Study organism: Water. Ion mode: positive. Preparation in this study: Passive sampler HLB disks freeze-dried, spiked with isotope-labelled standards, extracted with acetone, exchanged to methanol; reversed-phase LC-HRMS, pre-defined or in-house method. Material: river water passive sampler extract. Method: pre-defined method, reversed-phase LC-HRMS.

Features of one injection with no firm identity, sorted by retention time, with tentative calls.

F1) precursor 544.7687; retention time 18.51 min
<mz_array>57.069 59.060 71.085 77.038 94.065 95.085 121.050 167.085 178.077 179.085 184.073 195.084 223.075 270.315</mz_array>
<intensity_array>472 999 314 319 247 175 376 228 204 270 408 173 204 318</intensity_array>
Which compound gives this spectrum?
Low-mass fragments fit 94.065 C6H8N+, 71.085 C5H11+. No formula scored well. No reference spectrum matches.

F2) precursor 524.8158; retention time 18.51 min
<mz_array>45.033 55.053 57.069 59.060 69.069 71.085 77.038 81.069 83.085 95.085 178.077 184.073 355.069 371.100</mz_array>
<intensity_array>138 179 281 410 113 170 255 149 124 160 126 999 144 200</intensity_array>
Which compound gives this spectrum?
Low-mass fragments fit 83.085 C6H11+, 71.085 C5H11+. No formula scored well. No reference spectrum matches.

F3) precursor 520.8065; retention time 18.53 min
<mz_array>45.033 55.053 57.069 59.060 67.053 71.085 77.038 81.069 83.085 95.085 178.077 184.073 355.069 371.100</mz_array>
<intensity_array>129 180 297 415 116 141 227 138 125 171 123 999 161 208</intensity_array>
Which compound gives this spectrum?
No formula scored well. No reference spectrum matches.

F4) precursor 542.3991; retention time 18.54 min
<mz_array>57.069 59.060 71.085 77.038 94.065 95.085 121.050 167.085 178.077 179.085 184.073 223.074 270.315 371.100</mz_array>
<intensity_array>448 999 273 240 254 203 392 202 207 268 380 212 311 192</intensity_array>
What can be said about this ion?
Low-mass fragments fit 94.065 C6H8N+. No formula scored well. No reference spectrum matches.

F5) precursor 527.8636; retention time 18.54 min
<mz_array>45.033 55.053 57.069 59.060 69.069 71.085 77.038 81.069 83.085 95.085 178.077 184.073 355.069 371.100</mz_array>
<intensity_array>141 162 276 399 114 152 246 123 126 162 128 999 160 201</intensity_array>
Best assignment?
Low-mass fragments fit 83.085 C6H11+. No formula scored well. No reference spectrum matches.

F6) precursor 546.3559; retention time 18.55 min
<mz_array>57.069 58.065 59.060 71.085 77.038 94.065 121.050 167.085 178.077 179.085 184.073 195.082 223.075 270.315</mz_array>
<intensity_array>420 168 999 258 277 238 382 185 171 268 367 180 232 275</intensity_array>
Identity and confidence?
Low-mass fragments fit 94.065 C6H8N+, 58.065 C3H8N+. No formula scored well. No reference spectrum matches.

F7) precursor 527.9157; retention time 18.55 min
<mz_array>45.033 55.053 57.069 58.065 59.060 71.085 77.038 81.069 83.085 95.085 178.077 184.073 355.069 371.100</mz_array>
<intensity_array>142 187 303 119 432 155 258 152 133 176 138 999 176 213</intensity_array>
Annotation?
Low-mass fragments fit 71.085 C5H11+. No formula scored well. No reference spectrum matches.

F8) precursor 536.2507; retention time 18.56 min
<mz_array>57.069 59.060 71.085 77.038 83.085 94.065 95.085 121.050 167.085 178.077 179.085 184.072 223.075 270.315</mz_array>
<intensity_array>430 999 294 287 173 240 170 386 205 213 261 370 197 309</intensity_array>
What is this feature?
Low-mass fragments fit 94.065 C6H8N+, 71.085 C5H11+. No formula scored well. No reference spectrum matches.

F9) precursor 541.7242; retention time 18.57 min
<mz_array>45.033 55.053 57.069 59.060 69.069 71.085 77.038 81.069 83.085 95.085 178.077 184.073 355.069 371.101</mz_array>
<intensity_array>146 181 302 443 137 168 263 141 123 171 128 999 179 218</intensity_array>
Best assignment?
No formula scored well. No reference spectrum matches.

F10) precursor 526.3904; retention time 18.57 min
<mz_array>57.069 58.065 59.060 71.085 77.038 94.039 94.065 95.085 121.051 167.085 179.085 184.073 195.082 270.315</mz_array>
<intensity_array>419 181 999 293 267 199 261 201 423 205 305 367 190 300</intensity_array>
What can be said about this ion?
Low-mass fragments fit 94.065 C6H8N+, 58.065 C3H8N+. No formula scored well. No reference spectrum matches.

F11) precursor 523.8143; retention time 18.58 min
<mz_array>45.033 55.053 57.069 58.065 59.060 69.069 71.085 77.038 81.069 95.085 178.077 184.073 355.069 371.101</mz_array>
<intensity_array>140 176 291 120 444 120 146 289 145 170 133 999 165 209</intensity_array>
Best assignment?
No formula scored well. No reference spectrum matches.

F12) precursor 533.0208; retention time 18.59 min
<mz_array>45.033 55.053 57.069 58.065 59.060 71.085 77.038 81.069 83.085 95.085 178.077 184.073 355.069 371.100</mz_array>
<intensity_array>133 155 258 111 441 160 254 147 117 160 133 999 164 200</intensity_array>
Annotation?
Low-mass fragments fit 58.065 C3H8N+. No formula scored well. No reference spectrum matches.

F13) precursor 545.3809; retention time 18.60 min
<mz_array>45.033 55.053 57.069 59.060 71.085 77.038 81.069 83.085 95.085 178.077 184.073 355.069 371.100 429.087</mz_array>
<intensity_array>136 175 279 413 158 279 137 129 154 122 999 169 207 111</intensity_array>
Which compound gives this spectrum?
Low-mass fragments fit 83.085 C6H11+, 81.069 C6H9+. No formula scored well. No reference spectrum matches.

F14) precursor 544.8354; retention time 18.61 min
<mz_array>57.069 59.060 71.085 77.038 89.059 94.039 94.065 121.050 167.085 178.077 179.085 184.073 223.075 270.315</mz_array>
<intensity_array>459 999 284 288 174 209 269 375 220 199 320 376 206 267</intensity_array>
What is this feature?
Low-mass fragments fit 94.065 C6H8N+. No formula scored well. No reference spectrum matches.

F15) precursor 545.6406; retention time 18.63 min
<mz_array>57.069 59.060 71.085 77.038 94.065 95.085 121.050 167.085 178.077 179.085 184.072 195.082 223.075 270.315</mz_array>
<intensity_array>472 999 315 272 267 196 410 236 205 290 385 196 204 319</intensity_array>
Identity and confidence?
Low-mass fragments fit 94.065 C6H8N+, 71.085 C5H11+. No formula scored well. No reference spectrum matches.

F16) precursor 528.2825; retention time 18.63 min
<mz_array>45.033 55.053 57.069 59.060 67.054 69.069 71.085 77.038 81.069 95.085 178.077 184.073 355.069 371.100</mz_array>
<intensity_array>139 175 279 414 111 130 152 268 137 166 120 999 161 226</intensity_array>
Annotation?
No formula scored well. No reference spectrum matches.

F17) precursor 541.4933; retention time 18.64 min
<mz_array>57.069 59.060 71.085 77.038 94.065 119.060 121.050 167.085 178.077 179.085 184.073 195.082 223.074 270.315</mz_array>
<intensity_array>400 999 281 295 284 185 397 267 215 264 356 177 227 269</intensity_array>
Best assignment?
No formula scored well. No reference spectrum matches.

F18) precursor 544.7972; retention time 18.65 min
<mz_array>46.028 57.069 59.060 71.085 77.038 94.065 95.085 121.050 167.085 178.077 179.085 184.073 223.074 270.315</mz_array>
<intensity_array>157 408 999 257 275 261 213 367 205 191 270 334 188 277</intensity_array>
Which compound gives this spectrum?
Low-mass fragments fit 94.065 C6H8N+. No formula scored well. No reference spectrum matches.

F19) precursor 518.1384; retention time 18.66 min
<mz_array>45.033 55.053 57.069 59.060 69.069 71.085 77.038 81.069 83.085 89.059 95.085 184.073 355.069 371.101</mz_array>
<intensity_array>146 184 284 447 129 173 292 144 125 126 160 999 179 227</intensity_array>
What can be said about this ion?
Low-mass fragments fit 83.085 C6H11+. No formula scored well. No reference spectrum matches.

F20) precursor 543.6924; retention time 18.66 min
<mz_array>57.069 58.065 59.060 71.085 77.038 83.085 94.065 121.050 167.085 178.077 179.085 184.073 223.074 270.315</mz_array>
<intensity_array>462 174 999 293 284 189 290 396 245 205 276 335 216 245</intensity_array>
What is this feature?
Low-mass fragments fit 94.065 C6H8N+, 58.065 C3H8N+. No formula scored well. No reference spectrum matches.

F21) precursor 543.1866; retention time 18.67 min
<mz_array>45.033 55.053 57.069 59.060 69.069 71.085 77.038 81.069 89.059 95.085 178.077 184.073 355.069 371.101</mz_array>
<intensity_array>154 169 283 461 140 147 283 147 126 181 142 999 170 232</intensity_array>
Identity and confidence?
No formula scored well. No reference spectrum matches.

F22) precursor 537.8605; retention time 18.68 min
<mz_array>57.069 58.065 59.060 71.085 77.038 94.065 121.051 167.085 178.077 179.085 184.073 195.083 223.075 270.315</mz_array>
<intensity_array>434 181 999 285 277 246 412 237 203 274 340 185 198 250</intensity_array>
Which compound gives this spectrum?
Low-mass fragments fit 94.065 C6H8N+, 71.085 C5H11+. No formula scored well. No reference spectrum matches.

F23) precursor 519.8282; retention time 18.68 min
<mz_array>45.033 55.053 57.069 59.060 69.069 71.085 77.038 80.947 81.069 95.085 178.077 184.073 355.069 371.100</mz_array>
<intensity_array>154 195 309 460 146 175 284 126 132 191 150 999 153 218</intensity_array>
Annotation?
No formula scored well. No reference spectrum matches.

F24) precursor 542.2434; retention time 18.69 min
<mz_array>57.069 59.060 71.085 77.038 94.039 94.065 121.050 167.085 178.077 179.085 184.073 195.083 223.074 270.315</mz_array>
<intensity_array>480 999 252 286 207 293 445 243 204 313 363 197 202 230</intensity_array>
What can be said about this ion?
Low-mass fragments fit 94.065 C6H8N+. No formula scored well. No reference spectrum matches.

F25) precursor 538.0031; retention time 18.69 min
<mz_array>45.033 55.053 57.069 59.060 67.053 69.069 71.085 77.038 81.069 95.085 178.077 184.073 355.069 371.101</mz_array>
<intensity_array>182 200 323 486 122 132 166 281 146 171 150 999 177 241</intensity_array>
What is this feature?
No formula scored well. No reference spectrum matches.

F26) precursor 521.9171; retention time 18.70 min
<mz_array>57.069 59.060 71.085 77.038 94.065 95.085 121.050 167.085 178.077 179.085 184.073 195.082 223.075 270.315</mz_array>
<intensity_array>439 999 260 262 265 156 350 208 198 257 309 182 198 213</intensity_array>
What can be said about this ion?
Low-mass fragments fit 94.065 C6H8N+. No formula scored well. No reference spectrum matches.

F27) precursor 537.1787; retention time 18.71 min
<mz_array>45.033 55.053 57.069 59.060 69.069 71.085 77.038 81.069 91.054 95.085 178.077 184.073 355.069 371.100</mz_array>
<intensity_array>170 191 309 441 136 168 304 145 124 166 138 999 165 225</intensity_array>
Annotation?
Low-mass fragments fit 91.054 C7H7+. No formula scored well. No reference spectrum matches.

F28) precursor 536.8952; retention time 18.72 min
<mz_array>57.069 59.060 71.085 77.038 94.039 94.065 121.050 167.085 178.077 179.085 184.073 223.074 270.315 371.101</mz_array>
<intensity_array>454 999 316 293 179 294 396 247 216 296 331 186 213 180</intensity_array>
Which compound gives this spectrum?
Low-mass fragments fit 94.065 C6H8N+, 71.085 C5H11+. No formula scored well. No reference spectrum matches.

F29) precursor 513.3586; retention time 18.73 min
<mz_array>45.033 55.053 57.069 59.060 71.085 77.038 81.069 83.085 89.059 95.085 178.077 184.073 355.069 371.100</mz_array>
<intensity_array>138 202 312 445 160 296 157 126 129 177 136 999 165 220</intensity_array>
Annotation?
No formula scored well. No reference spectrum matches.
